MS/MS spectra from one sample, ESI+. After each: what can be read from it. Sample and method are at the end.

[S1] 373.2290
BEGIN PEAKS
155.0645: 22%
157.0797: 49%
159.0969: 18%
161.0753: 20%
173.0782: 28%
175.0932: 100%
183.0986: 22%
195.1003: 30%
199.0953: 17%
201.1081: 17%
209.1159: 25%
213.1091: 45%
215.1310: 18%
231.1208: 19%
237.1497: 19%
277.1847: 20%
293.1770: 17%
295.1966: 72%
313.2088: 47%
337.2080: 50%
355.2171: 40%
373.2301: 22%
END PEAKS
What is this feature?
Losses from the precursor: H2O to 355.2171, 2 H2O to 337.2080. Retention time: 3.0 min.

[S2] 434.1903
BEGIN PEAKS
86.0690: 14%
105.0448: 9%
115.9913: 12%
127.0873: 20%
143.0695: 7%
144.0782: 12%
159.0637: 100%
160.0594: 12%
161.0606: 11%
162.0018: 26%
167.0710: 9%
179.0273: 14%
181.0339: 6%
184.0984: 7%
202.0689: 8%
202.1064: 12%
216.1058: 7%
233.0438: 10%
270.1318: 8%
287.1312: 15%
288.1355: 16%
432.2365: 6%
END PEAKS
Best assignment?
Low-mass fragments fit 167.0710 C9H11O3+, 127.0873 C6H11N2O+, 105.0448 C6H5N2+. Retention time: 3.1 min.

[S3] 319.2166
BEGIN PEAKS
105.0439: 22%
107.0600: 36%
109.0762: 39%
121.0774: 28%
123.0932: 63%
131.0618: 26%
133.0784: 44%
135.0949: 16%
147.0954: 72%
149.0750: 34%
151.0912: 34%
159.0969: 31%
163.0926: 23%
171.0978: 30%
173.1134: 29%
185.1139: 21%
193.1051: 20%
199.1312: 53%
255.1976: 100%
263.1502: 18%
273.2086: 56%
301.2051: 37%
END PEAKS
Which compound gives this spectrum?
Losses from the precursor: H2O to 301.2051. Low-mass fragments fit 109.0762 C6H9N2+, 107.0600 C6H7N2+, 105.0439 C6H5N2+. Retention time: 4.3 min.

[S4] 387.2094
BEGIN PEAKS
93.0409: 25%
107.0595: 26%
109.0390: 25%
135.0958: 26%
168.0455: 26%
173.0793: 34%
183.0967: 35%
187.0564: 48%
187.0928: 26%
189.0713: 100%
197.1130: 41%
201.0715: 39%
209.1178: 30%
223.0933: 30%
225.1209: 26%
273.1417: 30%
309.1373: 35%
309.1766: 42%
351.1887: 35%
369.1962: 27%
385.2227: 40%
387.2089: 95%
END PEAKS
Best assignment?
Losses from the precursor: 2 H2O to 351.1887. Low-mass fragments fit 109.0390 C5H5N2O+, 107.0595 C6H7N2+. Retention time: 3.5 min.

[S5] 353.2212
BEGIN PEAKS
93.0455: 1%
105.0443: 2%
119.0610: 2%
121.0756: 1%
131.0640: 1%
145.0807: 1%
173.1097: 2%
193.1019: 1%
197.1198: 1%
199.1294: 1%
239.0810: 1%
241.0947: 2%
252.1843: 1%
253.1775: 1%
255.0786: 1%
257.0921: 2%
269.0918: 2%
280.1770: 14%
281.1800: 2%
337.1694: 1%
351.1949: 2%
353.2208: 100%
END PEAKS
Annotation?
Tentative composition C20H30N2NaO2+. A better scan would help confirm this. Retention time: 4.0 min.

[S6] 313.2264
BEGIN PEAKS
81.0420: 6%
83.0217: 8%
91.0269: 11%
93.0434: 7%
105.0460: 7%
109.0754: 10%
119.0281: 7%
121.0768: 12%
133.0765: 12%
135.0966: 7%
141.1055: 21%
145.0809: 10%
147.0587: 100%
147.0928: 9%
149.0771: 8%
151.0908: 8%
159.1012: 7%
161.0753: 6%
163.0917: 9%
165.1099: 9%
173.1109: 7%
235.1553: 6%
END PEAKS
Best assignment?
Low-mass fragments fit 133.0765 C8H9N2+, 109.0754 C6H9N2+. Retention time: 4.1 min.

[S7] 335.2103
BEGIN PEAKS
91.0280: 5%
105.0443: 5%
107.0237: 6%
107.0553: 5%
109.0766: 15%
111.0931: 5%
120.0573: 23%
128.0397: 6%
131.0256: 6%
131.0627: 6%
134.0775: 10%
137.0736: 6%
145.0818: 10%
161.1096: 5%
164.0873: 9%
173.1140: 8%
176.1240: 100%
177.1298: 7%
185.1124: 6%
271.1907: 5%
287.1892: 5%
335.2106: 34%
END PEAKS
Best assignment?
Low-mass fragments fit 109.0766 C6H9N2+, 105.0443 C6H5N2+. Retention time: 4.6 min.

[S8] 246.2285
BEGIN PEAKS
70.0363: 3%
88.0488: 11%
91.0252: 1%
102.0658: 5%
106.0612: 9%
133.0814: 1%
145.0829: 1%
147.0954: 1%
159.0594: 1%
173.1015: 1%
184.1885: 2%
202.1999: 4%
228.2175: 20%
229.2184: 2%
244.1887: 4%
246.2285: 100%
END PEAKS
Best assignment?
Losses from the precursor: H2O to 228.2175. Low-mass fragments fit 102.0658 C3H8N3O+. Retention time: 3.7 min.

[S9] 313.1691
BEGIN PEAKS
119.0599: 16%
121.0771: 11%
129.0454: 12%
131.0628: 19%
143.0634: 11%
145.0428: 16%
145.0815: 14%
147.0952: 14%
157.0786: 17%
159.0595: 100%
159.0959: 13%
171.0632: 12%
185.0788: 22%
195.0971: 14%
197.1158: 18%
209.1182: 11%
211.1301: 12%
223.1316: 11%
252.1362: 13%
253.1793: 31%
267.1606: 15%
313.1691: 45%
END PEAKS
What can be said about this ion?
Low-mass fragments fit 119.0599 C7H7N2+. Retention time: 4.0 min.

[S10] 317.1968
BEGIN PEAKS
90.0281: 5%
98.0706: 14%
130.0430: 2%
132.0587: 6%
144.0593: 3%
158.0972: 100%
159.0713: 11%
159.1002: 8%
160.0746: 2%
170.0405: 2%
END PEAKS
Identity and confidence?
Low-mass fragments fit 158.0972 C11H12N+, 98.0706 C4H8N3+. Retention time: 2.9 min.

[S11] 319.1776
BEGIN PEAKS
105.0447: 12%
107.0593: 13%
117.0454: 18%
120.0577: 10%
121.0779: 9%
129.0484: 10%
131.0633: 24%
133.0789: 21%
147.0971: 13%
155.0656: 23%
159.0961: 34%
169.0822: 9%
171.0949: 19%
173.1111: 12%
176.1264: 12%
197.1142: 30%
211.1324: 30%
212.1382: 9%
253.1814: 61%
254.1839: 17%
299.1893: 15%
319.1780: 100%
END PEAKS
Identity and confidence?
Low-mass fragments fit 105.0447 C6H5N2+. Retention time: 4.4 min.

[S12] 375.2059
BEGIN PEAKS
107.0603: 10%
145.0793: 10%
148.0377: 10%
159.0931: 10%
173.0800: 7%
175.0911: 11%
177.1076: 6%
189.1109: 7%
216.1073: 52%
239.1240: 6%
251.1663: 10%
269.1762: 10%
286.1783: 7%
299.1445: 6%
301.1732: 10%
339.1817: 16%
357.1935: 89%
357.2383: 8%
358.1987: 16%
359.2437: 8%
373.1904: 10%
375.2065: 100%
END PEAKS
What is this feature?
Losses from the precursor: H2O to 357.1935. Tentative composition C22H28N2NaO2+. This ion alone may not settle the call. Retention time: 3.4 min.

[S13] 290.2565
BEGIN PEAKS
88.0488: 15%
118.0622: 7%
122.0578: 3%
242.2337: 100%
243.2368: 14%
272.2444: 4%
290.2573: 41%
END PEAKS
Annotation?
No annotation. Retention time: 4.2 min.

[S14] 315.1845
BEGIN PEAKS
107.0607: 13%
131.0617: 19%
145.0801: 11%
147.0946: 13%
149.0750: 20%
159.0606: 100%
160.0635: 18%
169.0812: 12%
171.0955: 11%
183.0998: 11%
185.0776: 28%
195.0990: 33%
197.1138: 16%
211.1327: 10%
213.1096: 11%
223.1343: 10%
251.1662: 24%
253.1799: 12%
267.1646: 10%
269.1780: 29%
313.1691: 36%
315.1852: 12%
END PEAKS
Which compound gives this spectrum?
Losses from the precursor: CH2O2 to 269.1780. Low-mass fragments fit 107.0607 C6H7N2+. Retention time: 3.9 min.

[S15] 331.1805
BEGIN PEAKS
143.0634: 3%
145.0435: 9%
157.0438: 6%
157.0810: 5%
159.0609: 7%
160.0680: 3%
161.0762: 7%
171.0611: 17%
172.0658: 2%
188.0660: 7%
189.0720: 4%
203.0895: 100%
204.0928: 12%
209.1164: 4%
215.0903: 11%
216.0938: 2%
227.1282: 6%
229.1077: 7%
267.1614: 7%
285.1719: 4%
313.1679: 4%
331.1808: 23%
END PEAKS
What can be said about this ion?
Formula candidates: C14H27N4O3S+ (score 0.33, explains 59%). Retention time: 4.0 min.

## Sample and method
Source given for the study: Several mushrooms species
Acquired on: impact HD
Study design: Wild mushroom fruiting bodies collected at a regional mushroom festival were profiled by untargeted LC-MS/MS to catalogue their metabolites. Samples are many different species with no treatment groups; blanks and QC runs are included.
Extract: methanol
Setting: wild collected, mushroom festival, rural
Material: mushroom fruiting body tissue
Title: Mount Pisgah Mushrooms 2019 Samples
